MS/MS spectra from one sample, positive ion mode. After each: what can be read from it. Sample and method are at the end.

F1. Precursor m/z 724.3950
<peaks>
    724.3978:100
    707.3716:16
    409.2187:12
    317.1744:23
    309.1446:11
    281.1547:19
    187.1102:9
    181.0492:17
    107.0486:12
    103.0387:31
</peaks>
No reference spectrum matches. Candidate ion formulas, none certain: C43H54N3O7+ (92% of fragment height). Neutral losses: NH3 to 707.3716. Small ions: 103.0387 C4H7O3+. It comes off at 3.3 min.

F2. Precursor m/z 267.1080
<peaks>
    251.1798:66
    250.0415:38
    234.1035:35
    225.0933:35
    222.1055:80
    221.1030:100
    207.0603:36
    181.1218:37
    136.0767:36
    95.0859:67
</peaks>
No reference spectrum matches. No confident formula. Neutral losses: CH2O2 to 221.1030. Small ions: 136.0767 C8H10NO+. It comes off at 1.2 min.

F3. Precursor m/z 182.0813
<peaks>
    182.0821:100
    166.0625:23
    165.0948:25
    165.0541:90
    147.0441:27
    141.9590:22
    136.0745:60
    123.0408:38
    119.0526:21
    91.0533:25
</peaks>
Ion C9H12NO3+, likely [M+H]+ of C9H11NO3; structure open. It comes off at 0.8 min.

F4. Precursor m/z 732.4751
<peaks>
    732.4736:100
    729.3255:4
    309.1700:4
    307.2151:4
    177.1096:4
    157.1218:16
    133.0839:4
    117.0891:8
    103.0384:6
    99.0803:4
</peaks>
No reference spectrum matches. No confident formula. Small ions: 103.0384 C4H7O3+. It comes off at 5.1 min.

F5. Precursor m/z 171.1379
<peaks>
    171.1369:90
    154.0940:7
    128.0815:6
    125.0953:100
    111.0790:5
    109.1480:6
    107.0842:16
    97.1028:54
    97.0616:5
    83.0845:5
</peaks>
Ion C10H19O2+, likely [M+H]+ of C10H18O2; structure open. A better scan would help confirm this. It comes off at 4.4 min.
Peak assignments: 171.1369 = C10H19O2+ precursor | 125.0953 = C8H13O+ | 107.0842 = C8H11+ | 83.0845 = C6H11+

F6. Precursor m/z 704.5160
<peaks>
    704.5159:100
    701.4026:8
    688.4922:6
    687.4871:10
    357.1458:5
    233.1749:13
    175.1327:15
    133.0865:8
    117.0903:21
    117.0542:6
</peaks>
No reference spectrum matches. No confident formula. Neutral losses: NH3 to 687.4871. Small ions: 133.0865 C6H13O3+, 117.0542 C5H9O3+. It comes off at 5.2 min.

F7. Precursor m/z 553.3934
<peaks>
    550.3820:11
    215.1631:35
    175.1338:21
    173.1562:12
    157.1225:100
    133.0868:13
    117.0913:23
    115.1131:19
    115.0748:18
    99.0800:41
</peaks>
Best ion formula, uncertain: C28H57O10+. It comes off at 5.5 min.
Peak assignments: 215.1631 = C12H23O3+ | 175.1338 = C9H19O3+ | 157.1225 = C9H17O2+ | 133.0868 = C6H13O3+ | 117.0913 = C6H13O2+ | 115.0748 = C6H11O2+ | 99.0800 = C6H11O+

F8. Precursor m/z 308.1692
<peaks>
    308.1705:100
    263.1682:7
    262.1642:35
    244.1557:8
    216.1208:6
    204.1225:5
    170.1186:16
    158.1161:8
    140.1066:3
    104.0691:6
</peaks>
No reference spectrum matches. Candidate ion formulas, none certain: C13H26NO7+ (47% of fragment height); C17H26NO2S+ (41% of fragment height). If C13H26NO7+: main product ions: 262.1642 C12H24NO5+, 244.1557 C12H22NO4+, 204.1225 C9H18NO4+, 170.1186 C9H16NO2+, 140.1066 C8H14NO+. Neutral losses: CH2O2 to 262.1642. It comes off at 0.8 min.

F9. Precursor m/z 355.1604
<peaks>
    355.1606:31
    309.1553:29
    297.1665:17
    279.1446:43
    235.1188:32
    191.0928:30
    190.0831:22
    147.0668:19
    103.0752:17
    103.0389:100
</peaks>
Best ion formula, uncertain: C14H27O10+. It comes off at 2.1 min.
Peak assignments: 355.1606 = C14H27O10+ precursor | 309.1553 = C13H25O8+ | 279.1446 = C12H23O7+ | 235.1188 = C10H19O6+ | 103.0752 = C5H11O2+ | 103.0389 = C4H7O3+
Candidates for C14H26O10 [M+H]+, with the chance of each: O=C(O)OCCCOCCOCCOCCOCCCOC(=O)O 29% | COCCOC(=O)OCCOC(C)COCCOC(=O)OCCO 5% | something else 66%

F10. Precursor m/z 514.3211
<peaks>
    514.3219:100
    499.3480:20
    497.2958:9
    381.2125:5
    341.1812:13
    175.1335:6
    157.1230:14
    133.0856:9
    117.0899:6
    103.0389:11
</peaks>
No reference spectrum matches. No confident formula. Neutral losses: NH3 to 497.2958. Small ions: 157.1230 C9H17O2+, 103.0389 C4H7O3+. It comes off at 4.0 min.

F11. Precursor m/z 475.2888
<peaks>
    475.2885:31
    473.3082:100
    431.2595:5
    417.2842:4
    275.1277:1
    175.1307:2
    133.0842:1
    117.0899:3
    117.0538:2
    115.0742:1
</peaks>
Best ion formula, uncertain: C22H44NaO9+. Another ion of the same compound would help confirm this. Some main peaks are unassigned, so the spectrum may be mixed. It comes off at 5.1 min.

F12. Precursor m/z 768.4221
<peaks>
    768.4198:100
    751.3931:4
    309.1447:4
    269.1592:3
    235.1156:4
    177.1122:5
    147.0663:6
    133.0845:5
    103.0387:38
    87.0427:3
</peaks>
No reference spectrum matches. No confident formula. Neutral losses: NH3 to 751.3931. Small ions: 103.0387 C4H7O3+. It comes off at 3.3 min.

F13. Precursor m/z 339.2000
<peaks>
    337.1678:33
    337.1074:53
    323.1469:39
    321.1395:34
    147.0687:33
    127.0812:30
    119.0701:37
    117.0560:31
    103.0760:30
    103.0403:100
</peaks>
Composition C15H31O8+; not identified further. A better scan would help confirm this. It comes off at 3.0 min.

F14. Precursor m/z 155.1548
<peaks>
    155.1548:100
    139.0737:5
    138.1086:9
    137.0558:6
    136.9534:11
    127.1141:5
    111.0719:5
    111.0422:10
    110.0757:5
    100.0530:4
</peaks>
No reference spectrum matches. No confident formula. It comes off at 0.9 min.

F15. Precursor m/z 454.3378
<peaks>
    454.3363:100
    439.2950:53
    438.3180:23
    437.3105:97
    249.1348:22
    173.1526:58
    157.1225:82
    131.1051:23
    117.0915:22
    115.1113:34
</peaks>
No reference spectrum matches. No confident formula. Neutral losses: NH3 to 437.3105. Small ions: 117.0915 C6H13O2+. It comes off at 4.8 min.

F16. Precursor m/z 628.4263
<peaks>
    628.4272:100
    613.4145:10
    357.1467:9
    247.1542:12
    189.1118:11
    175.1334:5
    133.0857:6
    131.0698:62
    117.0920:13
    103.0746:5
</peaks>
Best ion formula, uncertain: C30H62NO12+. It comes off at 5.3 min.
Peak assignments: 628.4272 = C30H62NO12+ precursor | 247.1542 = C12H23O5+ | 189.1118 = C9H17O4+ | 175.1334 = C9H19O3+ | 133.0857 = C6H13O3+ | 131.0698 = C6H11O3+ | 117.0920 = C6H13O2+ | 103.0746 = C5H11O2+

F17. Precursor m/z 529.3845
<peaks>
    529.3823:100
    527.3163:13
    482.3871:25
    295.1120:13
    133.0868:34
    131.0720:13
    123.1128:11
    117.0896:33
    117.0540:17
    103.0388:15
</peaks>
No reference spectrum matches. Candidate ion formulas, none certain: C28H53N2O7+ (69% of fragment height). Small ions: 117.0540 C5H9O3+, 103.0388 C4H7O3+. It comes off at 5.0 min.

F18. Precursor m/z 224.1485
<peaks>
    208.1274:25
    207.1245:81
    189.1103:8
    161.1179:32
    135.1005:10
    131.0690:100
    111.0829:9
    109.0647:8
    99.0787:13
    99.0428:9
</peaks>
Best ion formula, uncertain: C9H22NO5+. Another ion of the same compound would help confirm this. It comes off at 2.2 min.
Peak assignments: 161.1179 = C8H17O3+ | 135.1005 = C6H15O3+ | 131.0690 = C6H11O3+ | 109.0647 = C7H9O+ | 99.0428 = C5H7O2+

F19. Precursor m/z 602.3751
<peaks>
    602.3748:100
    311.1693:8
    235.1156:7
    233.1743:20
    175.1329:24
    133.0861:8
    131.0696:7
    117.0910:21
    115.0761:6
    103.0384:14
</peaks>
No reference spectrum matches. No confident formula. Small ions: 115.0761 C6H11O2+, 103.0384 C4H7O3+. It comes off at 4.2 min.

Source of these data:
Study organism: Homo sapiens
MS platform: maXis
Preparation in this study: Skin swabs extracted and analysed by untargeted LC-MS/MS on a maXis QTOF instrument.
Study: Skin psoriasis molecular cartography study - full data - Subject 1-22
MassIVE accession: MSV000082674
